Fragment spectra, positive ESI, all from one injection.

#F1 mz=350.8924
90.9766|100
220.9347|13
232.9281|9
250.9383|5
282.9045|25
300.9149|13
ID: Likely inorganic or metal-containing ion. RT 0.9 min.

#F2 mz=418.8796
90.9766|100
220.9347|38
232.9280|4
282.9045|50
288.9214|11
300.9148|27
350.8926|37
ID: Likely inorganic or metal-containing ion. RT 0.9 min.

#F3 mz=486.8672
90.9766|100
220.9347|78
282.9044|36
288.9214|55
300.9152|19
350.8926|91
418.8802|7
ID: Likely inorganic or metal-containing ion. RT 0.9 min.

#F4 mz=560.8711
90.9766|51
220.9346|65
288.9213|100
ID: Likely inorganic or metal-containing ion. RT 0.9 min.

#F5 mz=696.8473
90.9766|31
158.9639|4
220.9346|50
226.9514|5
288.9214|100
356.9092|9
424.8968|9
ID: Likely inorganic or metal-containing ion. RT 0.9 min.

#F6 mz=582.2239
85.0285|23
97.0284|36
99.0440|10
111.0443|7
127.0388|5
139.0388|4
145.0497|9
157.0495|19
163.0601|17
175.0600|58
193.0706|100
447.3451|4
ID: Tentatively OCC(O)C1OC(O)C(O)C(OC2OC(C(O)CO)C(O)C(OC3OC(CO)C(O)C(O)C3O)C2O)C1O or a related isomer (C20H36O18, [M+NH4]+). RT 1.1 min.
Possible structures for C20H36O18 [M+NH4]+ (probability): 0.30 beta-Glcp-(1->4)-[L-Hepp-(1->3)]-Hepp, OCC(O)C1OC(OC2C(O)C(O)OC(C(O)CO)C2OC2OC(CO)C(O)C(O)C2O)C(O)C(O)C1O; 0.21 OCC(O)C1OC(O)C(O)C(OC2OC(C(O)CO)C(O)C(OC3OC(CO)C(O)C(O)C3O)C2O)C1O; 0.17 OCC(O)C1OC(OCC(O)C2OC(O)C(O)C(OC3OC(CO)C(O)C(O)C3O)C2O)C(O)C(O)C1O; 0.32 other
Peak assignments: m/z 193.0706 C7H13O6+; m/z 175.0600 C7H11O5+; m/z 163.0601 C6H11O5+; m/z 157.0495 C7H9O4+; m/z 145.0497 C6H9O4+; m/z 139.0388 C7H7O3+; m/z 127.0388 C6H7O3+; m/z 111.0443 C6H7O2+; m/z 99.0440 C5H7O2+; m/z 97.0284 C5H5O2+; m/z 85.0285 C4H5O2+

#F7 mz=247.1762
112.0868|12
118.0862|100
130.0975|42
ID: Tentative formulas, best first: C10H23N4O3+, score 0.57. The first would be C10H22N4O3 as [M+H]+. Under C10H23N4O3+: fragments: 130.0975 C5H12N3O+, 118.0862 C5H12NO2+, 112.0868 C5H10N3+. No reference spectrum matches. RT 1.2 min.

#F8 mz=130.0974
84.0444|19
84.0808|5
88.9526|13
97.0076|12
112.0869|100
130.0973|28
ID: C5H12N3O+; most likely C5H11N3O as [M+H]+. No structure assigned. RT 1.2 min.
Peak assignments: m/z 130.0973 C5H12N3O+ (precursor); m/z 112.0869 C5H10N3+; m/z 84.0444 C4H6NO+

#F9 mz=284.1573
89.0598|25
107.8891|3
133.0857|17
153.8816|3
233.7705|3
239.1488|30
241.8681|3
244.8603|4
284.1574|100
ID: The ion is C11H23N3NaO4+. This ion alone may not settle the call. RT 1.2 min.
Peak assignments: m/z 284.1574 C11H23N3NaO4+ (precursor); m/z 133.0857 C6H13O3+; m/z 89.0598 C4H9O2+

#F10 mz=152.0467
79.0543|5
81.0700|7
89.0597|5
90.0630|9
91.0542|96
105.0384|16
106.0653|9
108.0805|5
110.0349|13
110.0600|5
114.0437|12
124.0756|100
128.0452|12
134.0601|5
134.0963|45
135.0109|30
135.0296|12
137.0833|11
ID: Small ions: 91.0542 C7H7+, 79.0543 C6H7+. Possible markers: 91.0542 (benzyl or tropylium). No formula scored well. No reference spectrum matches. RT 1.4 min.

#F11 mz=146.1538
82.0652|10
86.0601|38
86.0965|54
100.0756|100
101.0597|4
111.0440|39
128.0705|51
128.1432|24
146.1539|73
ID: C8H20NO+; most likely C8H19NO as [M+H]+. No structure assigned. Some main peaks are unassigned, so the spectrum may be mixed. RT 1.5 min.

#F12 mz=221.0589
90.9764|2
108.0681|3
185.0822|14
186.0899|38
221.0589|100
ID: C10H10ClN4+; most likely C10H9ClN4 as [M+H]+. No structure assigned. RT 1.5 min.
Possible structures for C10H9ClN4 [M+H]+ (probability): 0.22 4-N-(6-chloropyridazin-3-yl)benzene-1,4-diamine, Nc1ccc(Nc2ccc(Cl)nn2)cc1; 0.03 Nc1ccc(Nc2nccc(Cl)n2)cc1 (in silico); 0.75 other
Peak assignments: m/z 221.0589 C10H10ClN4+ (precursor); m/z 186.0899 C10H10N4+•; m/z 185.0822 C10H9N4+

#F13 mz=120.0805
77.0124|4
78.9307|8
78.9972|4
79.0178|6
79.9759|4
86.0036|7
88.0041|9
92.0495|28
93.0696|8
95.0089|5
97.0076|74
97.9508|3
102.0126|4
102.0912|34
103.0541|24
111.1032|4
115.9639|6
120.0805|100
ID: Best ion formula, uncertain: C8H10N+. RT 1.5 min.

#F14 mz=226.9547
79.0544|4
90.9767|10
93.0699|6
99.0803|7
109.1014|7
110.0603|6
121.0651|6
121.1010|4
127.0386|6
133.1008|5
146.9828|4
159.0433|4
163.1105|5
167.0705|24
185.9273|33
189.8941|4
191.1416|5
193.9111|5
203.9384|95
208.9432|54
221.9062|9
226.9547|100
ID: Likely inorganic or metal-containing ion. This scan alone may not settle the call. RT 2.5 min.

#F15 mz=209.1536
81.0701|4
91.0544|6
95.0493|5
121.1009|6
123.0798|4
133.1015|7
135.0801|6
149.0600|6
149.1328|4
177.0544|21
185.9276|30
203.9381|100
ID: C13H21O2+; most likely C13H20O2 as [M+H]+. No structure assigned. Some main peaks are unassigned, so the spectrum may be mixed. RT 2.7 min.

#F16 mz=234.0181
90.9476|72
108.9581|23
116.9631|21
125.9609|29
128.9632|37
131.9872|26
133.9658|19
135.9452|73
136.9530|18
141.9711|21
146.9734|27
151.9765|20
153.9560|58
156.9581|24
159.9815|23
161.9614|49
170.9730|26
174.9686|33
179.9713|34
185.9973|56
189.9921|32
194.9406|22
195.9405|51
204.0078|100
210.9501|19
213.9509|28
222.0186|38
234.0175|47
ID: Likely inorganic or metal-containing ion. RT 2.8 min.

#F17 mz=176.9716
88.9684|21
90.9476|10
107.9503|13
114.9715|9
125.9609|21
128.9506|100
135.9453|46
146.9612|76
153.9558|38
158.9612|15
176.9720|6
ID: Likely inorganic or metal-containing ion. RT 3.0 min.

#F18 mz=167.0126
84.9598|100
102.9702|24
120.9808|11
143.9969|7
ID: Probably not a sample metabolite as such: calcium adduct ion, CaC5H7N2O2+. RT 3.3 min.

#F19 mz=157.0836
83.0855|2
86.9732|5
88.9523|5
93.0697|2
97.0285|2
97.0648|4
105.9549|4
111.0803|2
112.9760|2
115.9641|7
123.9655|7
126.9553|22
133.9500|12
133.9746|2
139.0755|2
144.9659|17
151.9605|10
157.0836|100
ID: The ion is C6H14NaO3+. This ion alone may not settle the call. RT 3.3 min.
